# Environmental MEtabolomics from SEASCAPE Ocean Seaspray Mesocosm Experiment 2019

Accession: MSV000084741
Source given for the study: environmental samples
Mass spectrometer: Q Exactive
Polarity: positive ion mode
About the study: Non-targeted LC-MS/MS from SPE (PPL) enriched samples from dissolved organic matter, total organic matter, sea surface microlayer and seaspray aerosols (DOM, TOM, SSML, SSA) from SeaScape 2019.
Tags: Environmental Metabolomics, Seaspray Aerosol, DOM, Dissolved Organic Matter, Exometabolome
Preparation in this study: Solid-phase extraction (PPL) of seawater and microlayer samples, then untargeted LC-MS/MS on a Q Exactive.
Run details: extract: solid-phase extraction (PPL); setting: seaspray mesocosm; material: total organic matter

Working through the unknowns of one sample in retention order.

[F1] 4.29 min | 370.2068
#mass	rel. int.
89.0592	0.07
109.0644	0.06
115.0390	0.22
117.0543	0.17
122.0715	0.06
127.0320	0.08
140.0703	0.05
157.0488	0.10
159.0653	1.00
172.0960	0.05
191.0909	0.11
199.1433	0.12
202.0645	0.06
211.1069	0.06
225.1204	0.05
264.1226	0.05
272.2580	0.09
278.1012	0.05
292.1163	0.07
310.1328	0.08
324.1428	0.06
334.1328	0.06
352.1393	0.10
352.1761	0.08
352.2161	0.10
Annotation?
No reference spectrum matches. Candidate ion formulas, none certain: C15H32NO9+, score 0.50. By mass alone: 159.0653 C7H11O4+, 122.0715 C6H8N3+, 117.0543 C5H9O3+, 115.0390 C5H7O3+, 109.0644 C7H9O+, 89.0592 C4H9O2+.

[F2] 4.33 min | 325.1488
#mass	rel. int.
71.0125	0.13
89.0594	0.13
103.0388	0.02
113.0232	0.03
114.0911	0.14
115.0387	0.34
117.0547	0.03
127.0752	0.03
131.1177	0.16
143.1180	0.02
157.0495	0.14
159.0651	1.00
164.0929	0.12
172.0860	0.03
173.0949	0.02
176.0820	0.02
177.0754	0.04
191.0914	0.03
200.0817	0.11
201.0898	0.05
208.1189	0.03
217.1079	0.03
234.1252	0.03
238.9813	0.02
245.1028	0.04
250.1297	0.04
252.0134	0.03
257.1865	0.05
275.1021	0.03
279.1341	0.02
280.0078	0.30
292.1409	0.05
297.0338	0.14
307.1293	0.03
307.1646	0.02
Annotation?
C13H25O9+; most likely C13H24O9 as [M+H]+. No structure assigned. Estimated probability 0.75.
Fragment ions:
  71.0125 = C3H3O2+
  89.0594 = C4H9O2+
  115.0387 = C5H7O3+
  157.0495 = C7H9O4+ loss of C6H16O5
  159.0651 = C7H11O4+ loss of C6H14O5
  177.0754 = C7H13O5+ loss of C6H12O4

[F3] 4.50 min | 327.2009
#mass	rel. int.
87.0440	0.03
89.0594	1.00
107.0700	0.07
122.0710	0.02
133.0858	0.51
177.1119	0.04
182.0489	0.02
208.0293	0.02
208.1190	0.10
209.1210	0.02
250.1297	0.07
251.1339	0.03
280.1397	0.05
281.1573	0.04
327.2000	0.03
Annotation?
[M+H]+ of C14H30O8, probably heptaethylene glycol, OCCOCCOCCOCCOCCOCCOCCO. Likely class: Organooxygen compounds. Estimated probability 0.90.
Fragment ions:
  89.0594 = C4H9O2+ (*CCOCCO)
  107.0700 = C4H11O3+ (*OCCOCCO)
  133.0858 = C6H13O3+ (*CCOCCOCCO)
  177.1119 = C8H17O4+ (*CCOCCOCCOCCO)
  327.2000 = precursor
Structure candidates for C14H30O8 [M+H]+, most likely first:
  90% heptaethylene glycol, OCCOCCOCCOCCOCCOCCOCCO
  10% none of these

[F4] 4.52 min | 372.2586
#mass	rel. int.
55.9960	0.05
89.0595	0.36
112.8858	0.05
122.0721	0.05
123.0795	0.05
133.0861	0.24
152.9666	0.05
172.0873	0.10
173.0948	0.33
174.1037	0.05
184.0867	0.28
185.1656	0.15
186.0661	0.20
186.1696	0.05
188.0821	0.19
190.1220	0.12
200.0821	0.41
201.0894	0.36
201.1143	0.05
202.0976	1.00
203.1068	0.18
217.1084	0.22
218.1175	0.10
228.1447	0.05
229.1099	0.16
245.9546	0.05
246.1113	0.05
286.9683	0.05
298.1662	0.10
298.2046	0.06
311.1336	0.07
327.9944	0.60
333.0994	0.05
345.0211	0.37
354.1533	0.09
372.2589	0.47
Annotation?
The ion is C16H38NO8+. A better scan would help confirm this.

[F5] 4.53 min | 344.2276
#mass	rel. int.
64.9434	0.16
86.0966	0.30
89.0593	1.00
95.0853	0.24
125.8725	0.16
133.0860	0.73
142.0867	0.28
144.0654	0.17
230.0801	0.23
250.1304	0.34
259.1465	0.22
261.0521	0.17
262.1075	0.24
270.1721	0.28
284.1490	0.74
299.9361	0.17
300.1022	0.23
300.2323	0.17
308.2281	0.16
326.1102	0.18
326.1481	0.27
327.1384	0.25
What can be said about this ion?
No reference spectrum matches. Formula: undetermined. By mass alone: 144.0654 C6H10NO3+, 133.0860 C6H13O3+, 95.0853 C7H11+, 89.0593 C4H9O2+, 86.0966 C5H12N+. Commonly read as 133.0860 (polyethylene glycol unit), 89.0593 (polyethylene glycol unit), 86.0966 (leucine or isoleucine immonium), though other structures fit.

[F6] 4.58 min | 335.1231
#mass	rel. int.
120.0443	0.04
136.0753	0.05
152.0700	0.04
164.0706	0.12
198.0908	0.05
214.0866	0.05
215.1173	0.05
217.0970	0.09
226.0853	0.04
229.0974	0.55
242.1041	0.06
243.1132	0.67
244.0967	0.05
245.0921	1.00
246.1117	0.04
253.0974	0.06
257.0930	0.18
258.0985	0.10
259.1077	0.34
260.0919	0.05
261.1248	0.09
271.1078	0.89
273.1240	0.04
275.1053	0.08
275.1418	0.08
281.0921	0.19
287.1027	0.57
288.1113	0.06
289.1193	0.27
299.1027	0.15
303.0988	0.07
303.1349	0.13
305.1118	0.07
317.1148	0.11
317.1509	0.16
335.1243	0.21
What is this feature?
C16H19N2O6+; most likely C16H18N2O6 as [M+H]+. No structure assigned. Estimated probability 0.83.
Fragment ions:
  120.0443 = C7H6NO+
  136.0753 = C8H10NO+ loss of C8H9NO5
  152.0700 = C8H10NO2+ loss of C8H9NO4
  164.0706 = C9H10NO2+ loss of C7H9NO4
  198.0908 = C13H12NO+ loss of C3H7NO5
  214.0866 = C13H12NO2+ loss of C3H7NO4
  215.1173 = C13H15N2O+ loss of C3H4O5
  217.0970 = C12H13N2O2+ loss of C4H6O4
  226.0853 = C14H12NO2+ loss of C2H7NO4
  229.0974 = C13H13N2O2+ loss of C3H6O4
  243.1132 = C14H15N2O2+ loss of C2H4O4
  244.0967 = C14H14NO3+ loss of C2H5NO3
  245.0921 = C13H13N2O3+ loss of C3H6O3
  246.1117 = C14H16NO3+ loss of C2H3NO3
  253.0974 = C15H13N2O2+ loss of CH6O4
  259.1077 = C14H15N2O3+ loss of C2H4O3
  260.0919 = C14H14NO4+ loss of C2H5NO2
  271.1078 = C15H15N2O3+ loss of CH2O2 + H2O
  273.1240 = C15H17N2O3+ loss of CH2O3
  281.0921 = C16H13N2O3+ loss of 3 H2O
  287.1027 = C15H15N2O4+ loss of CH4O2
  299.1027 = C16H15N2O4+ loss of 2 H2O
  335.1243 = precursor

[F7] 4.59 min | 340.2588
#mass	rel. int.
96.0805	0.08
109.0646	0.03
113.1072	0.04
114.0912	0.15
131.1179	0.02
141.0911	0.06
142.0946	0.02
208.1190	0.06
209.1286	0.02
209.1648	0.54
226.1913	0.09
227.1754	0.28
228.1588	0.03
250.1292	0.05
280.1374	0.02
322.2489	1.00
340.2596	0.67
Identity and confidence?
[M+H]+ of C18H33N3O3, probably O=C1CCCCCNC(=O)CCCCCNC(=O)CCCCCN1. Estimated probability 0.73.
Fragment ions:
  96.0805 = C6H10N+
  114.0912 = C6H12NO+
  141.0911 = C8H13O2+ loss of C10H21N3O
  209.1648 = C12H21N2O+ loss of C6H13NO2
  226.1913 = C12H24N3O+ loss of C6H10O2
  227.1754 = C12H23N2O2+ loss of C6H11NO
  322.2489 = C18H32N3O2+ loss of H2O
  340.2596 = precursor
Structure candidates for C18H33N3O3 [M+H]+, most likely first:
  73% O=C1CCCCCNC(=O)CCCCCNC(=O)CCCCCN1
  27% none of these

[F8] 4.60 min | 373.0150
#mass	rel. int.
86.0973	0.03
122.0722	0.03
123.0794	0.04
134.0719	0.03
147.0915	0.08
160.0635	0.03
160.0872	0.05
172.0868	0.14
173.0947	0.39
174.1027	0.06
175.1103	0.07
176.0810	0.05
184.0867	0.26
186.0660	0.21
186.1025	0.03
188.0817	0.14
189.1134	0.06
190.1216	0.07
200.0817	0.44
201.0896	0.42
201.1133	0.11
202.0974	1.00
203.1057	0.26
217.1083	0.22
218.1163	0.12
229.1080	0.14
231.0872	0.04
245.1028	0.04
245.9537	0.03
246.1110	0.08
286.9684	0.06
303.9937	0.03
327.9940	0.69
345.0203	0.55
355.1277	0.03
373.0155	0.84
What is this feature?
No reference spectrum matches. Candidate ion formulas, none certain: C10H16BrClN6NaO+, score 0.62. Top candidate: [M+Na]+ of C10H16BrClN6O. Assuming C10H16BrClN6NaO+: fragment formulas: 345.0203 C9H16BrClN6Na+, 327.9940 C9H13BrClN5Na+, 286.9684 C9H9BrClN4+, 203.1057 C8H16ClN4+, 201.0896 C8H14ClN4+, 189.1134 C10H13N4+, 176.0810 C9H10N3O+, 160.0872 C9H10N3+. Losses from the precursor: CO to 345.0203, CH3NO to 327.9940.
